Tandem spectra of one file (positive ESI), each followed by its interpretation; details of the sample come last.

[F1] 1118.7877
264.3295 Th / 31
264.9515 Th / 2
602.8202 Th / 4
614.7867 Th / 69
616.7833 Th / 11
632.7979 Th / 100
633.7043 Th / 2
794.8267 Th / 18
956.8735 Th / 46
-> Ion formula C60H112NO17+; adduct and structure open. A better scan would help confirm this. Much of the strong signal is not assigned to this ion. RT = 62.2 min

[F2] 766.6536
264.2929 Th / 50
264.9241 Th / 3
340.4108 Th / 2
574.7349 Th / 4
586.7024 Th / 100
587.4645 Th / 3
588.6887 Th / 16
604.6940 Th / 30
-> Ion formula C46H88NO7+; adduct and structure open. A better scan would help confirm this. Much of the strong signal is not assigned to this ion. RT = 61.9 min

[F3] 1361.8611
388.1211 Th / 1
730.2366 Th / 1
996.7306 Th / 14
997.7330 Th / 4
1158.7817 Th / 5 [C60H113NNaO18+]
1159.7864 Th / 2
1361.8618 Th / 100 [C68H126N2NaO23+ precursor]
-> C68H126N2NaO23+; most likely C68H126N2O23 as [M+Na]+. No structure assigned. RT = 61.4 min.
Structure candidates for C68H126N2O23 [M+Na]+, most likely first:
- Gb4Cer d18:1/24:0, CCCCCCCCCCCCCC=CC(O)C(COC1OC(CO)C(OC2OC(CO)C(OC3OC(CO)C(O)C(OC4OC(CO)C(O)C(O)C4NC(C)=O)C3O)C(O)C2O)C(O)C1O)NC(=O)CCCCCCCCCCCCCCCCCCCCCCC (0.12)
- not listed (0.88)

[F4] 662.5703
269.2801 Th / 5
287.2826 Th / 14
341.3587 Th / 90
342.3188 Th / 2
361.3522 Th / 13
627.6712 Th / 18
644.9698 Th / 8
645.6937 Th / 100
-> Ion formula C41H76NO5+; adduct and structure open. A better scan would help confirm this. Much of the strong signal is not assigned to this ion. RT = 62.3 min

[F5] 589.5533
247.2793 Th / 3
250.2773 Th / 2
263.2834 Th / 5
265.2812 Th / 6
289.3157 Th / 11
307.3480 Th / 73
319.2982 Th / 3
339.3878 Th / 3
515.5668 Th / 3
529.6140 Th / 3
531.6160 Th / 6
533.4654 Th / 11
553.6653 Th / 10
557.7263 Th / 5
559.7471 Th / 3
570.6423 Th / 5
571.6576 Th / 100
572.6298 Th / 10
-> Ion formula C39H73O3+; adduct and structure open. A better scan would help confirm this. Much of the strong signal is not assigned to this ion. RT = 61.8 min

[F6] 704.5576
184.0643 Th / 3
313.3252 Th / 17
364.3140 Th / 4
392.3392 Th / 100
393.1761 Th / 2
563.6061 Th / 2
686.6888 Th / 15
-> Ion formula C39H79NO7P+; adduct and structure open. Likely class: Glycerophospholipids. A better scan would help confirm this. RT = 61.3 min

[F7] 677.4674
383.1396 Th / 3
439.2023 Th / 13 [C26H32O4P+]
495.2641 Th / 2
509.2799 Th / 19 [C31H42O4P+ loss of C12H24]
565.3425 Th / 100 [C35H50O4P+ loss of C8H16]
621.4053 Th / 26 [C39H58O4P+ loss of C4H8]
677.4677 Th / 2 [C43H66O4P+ precursor]
-> Ion formula probably C43H66O4P+. RT = 62.3 min

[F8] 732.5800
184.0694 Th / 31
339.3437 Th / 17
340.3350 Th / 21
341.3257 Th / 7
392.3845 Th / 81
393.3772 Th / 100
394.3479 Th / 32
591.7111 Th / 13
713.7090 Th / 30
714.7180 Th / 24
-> Ion formula probably C41H81NO7P+. What was isolated is the M+2 isotope of that ion. RT = 61.8 min

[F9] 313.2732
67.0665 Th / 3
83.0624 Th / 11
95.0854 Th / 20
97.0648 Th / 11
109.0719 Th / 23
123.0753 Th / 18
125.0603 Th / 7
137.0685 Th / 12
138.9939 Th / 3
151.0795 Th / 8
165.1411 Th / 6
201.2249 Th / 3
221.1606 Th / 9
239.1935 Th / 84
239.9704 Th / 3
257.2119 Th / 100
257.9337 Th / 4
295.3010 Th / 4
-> Ion formula probably C19H37O3+. RT = 61.7 min

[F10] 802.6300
184.0385 Th / 100 [C11H6NO2+]
184.8892 Th / 7
414.3230 Th / 8 [C23H44NO5+]
491.4497 Th / 2
509.3885 Th / 4
661.6716 Th / 14
679.7537 Th / 9
743.7896 Th / 2
759.6571 Th / 99
760.6968 Th / 2
784.9127 Th / 8
-> A weak lead: PE 40:1, C45H88NO8P, [M+H]+. RT = 61.6 min

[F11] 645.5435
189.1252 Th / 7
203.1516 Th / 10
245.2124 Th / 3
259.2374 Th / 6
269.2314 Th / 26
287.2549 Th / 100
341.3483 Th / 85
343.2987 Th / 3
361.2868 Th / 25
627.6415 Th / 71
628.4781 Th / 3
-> Ion formula C41H73O5+; adduct and structure open. A better scan would help confirm this. Much of the strong signal is not assigned to this ion. RT = 62.4 min

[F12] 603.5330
93.0698 Th / 9 [C7H9+]
95.0855 Th / 46 [C7H11+]
97.1011 Th / 28 [C7H13+]
107.0855 Th / 10 [C8H11+]
109.1011 Th / 37 [C8H13+]
111.1168 Th / 14 [C8H15+]
121.1010 Th / 31 [C9H13+]
123.1167 Th / 16 [C9H15+]
135.1166 Th / 31 [C10H15+]
149.1322 Th / 15 [C11H17+]
236.2368 Th / 33
237.2402 Th / 17
247.2414 Th / 17 [C18H31+]
252.2682 Th / 11
264.2682 Th / 63
265.2695 Th / 45
282.2787 Th / 13
603.5328 Th / 100 [C39H71O4+ precursor]
-> Ion formula C39H71O4+; adduct and structure open. Likely class: Glycerolipids. A better scan would help confirm this. RT = 62.3 min

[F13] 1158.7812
509.1460 Th / 2
527.1572 Th / 2
834.6777 Th / 3 [C48H93NNaO8+]
996.7307 Th / 57 [C54H103NNaO13+ loss of C6H10O5]
997.7334 Th / 8
1158.7820 Th / 100 [C60H113NNaO18+ precursor]
-> [M+Na]+ of C60H113NO18; a weak lead is CCCCCCCCCCCCCC=CC(O)C(COC1OC(CO)C(O)C(OC2OC(CO)C(O)C(O)C2O)C1OC1OC(CO)C(O)C(O)C1O)NC(=O)CCCCCCCCCCCCCCCCCCCCCCC or something close to it. Likely class: Sphingolipids. RT = 62.3 min.
Structure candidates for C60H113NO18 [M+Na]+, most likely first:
- CCCCCCCCCCCCCC=CC(O)C(COC1OC(CO)C(O)C(OC2OC(CO)C(O)C(O)C2O)C1OC1OC(CO)C(O)C(O)C1O)NC(=O)CCCCCCCCCCCCCCCCCCCCCCC (0.17)
- CCCCCCCCCCCCCC=CC(O)C(COC1OC(COC2OC(CO)C(OC3OC(CO)C(O)C(O)C3O)C(O)C2O)C(O)C(O)C1O)NC(=O)CCCCCCCCCCCCCCCCCCCCCCC (0.09)
- CCCCCCCCCCCCCC=CC(O)C(COC1OC(CO)C(OC2OC(CO)C(OC3OC(CO)C(O)C(O)C3O)C(O)C2O)C(O)C1O)NC(=O)CCCCCCCCCCCCCCCCCCCCCCC (0.07)
- iGb3Cer d18:1/24:0, CCCCCCCCCCCCCC=CC(O)C(COC1OC(CO)C(OC2OC(CO)C(O)C(OC3OC(CO)C(O)C(O)C3O)C2O)C(O)C1O)NC(=O)CCCCCCCCCCCCCCCCCCCCCCC (0.05)
- not listed (0.62)

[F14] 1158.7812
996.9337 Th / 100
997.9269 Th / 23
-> Ion formula probably C60H113NNaO18+. A better scan would help confirm this. RT = 62.4 min

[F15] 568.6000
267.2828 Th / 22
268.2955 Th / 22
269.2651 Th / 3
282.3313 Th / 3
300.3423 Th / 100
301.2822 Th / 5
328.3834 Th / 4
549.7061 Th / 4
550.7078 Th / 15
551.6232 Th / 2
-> Ion formula probably C37H78NO2+. A better scan would help confirm this. RT = 62.0 min

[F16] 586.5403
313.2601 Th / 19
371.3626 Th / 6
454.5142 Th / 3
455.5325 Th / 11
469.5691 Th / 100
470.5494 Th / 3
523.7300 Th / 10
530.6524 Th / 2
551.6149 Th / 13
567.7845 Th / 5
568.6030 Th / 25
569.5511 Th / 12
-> Ion formula probably C35H72NO5+. A better scan would help confirm this. Much of the strong signal is not assigned to this ion. RT = 61.6 min

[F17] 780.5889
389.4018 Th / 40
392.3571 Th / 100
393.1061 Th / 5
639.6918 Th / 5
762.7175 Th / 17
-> A weak lead: PE 40:3, C45H84NO8P, [M+H-H2O]+. RT = 61.8 min

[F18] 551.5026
95.0854 Th / 39 [C7H11+]
97.1010 Th / 14 [C7H13+]
109.1010 Th / 30 [C8H13+]
111.1166 Th / 5 [C8H15+]
123.1165 Th / 18 [C9H15+]
125.1321 Th / 3 [C9H17+]
137.1320 Th / 8 [C10H17+]
139.1476 Th / 1
151.1476 Th / 4 [C11H19+]
165.1632 Th / 3 [C12H21+]
179.1789 Th / 1
221.2255 Th / 4 [C16H29+]
239.2362 Th / 27 [C16H31O+]
383.1383 Th / 1
439.2017 Th / 6
495.2642 Th / 14
551.5018 Th / 100 [C35H67O4+ precursor]
-> Ion formula C35H67O4+; adduct and structure open. RT = 61.7 min

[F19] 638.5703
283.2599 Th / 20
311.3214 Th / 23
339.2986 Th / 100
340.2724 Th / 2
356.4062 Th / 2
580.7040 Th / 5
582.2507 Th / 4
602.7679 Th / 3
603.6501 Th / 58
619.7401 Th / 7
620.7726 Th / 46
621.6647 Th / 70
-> Ion formula probably C39H76NO5+. Much of the strong signal is not assigned to this ion. RT = 62.2 min

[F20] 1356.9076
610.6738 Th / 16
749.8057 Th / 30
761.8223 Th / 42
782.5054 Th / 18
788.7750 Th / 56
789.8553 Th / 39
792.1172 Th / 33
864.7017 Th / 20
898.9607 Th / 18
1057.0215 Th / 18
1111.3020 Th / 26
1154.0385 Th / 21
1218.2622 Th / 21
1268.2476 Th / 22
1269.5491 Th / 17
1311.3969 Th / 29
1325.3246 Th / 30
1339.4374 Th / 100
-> Ion formula probably C68H130N3O23+. Another ion of the same compound would help confirm this. Much of the strong signal is not assigned to this ion. RT = 61.4 min

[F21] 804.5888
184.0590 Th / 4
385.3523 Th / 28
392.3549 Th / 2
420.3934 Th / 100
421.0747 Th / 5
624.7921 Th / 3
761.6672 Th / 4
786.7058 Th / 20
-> Ion formula C47H83NO7P+; adduct and structure open. Likely class: Glycerophospholipids. A better scan would help confirm this. RT = 61.6 min

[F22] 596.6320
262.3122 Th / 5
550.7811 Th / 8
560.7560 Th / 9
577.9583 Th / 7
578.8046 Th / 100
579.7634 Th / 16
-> Ion formula C39H82NO2+; adduct and structure open. A better scan would help confirm this. RT = 61.8 min

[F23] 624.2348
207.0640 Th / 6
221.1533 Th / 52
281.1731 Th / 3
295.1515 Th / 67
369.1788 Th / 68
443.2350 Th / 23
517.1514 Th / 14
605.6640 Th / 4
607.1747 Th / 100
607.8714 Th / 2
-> Reads as siloxane background ion. A better scan would help confirm this. RT = 62.1 min

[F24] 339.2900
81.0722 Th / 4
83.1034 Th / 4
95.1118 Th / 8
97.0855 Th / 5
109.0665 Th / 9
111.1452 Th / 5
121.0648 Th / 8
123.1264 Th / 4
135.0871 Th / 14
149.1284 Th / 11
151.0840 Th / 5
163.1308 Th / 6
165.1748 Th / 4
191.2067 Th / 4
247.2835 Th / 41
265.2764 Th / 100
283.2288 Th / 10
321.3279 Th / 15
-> Ion formula probably C21H39O3+. A better scan would help confirm this. RT = 62.0 min

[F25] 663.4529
439.2024 Th / 13 [C26H32O4P+]
495.2644 Th / 100 [C30H40O4P+ loss of C12H24]
551.3274 Th / 91 [C34H48O4P+ loss of C8H16]
607.3898 Th / 42 [C38H56O4P+ loss of C4H8]
663.4523 Th / 11 [C42H64O4P+ precursor]
-> [M+H]+ of C42H63O4P; probably Tris(2,4-di-tert-butylphenyl)phosphate, CC(C)(C)c1ccc(OP(=O)(Oc2ccc(C(C)(C)C)cc2C(C)(C)C)Oc2ccc(C(C)(C)C)cc2C(C)(C)C)c(C(C)(C)C)c1 or a near isomer. Likely class: Organic phosphoric acids and derivatives. RT = 61.5 min.
Structure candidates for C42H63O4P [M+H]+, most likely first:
- Tris(2,4-di-tert-butylphenyl)phosphate, CC(C)(C)c1ccc(OP(=O)(Oc2ccc(C(C)(C)C)cc2C(C)(C)C)Oc2ccc(C(C)(C)C)cc2C(C)(C)C)c(C(C)(C)C)c1 (0.40)
- tris(3,5-ditert-butylphenyl) phosphate, CC(C)(C)c1cc(OP(=O)(Oc2cc(C(C)(C)C)cc(C(C)(C)C)c2)Oc2cc(C(C)(C)C)cc(C(C)(C)C)c2)cc(C(C)(C)C)c1 (0.04)
- not listed (0.56)

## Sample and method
Organism: Homo sapiens
MS platform: LTQ Orbitrap Velos
Study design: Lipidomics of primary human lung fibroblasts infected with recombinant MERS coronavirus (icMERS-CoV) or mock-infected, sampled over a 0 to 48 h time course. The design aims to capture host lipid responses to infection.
Time: 24 h
Method: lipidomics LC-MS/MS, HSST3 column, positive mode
Material: primary lung fibroblasts
Treatment: icMERS-CoV infection
Dataset: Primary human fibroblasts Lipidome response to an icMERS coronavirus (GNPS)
